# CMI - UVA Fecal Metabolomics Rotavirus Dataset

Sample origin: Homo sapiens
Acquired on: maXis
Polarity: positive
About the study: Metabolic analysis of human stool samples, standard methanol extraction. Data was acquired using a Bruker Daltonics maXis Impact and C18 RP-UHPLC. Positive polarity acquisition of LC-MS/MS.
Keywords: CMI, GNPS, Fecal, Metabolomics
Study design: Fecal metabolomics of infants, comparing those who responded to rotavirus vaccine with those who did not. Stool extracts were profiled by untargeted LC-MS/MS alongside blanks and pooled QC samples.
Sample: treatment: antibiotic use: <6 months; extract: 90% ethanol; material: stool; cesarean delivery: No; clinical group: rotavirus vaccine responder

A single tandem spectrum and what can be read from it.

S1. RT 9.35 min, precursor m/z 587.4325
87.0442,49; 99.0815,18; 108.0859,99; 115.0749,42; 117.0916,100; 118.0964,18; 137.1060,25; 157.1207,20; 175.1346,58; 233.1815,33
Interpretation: Tentative composition C36H59O6+. A better scan would help confirm this. Some main peaks are unassigned, so the spectrum may be mixed.
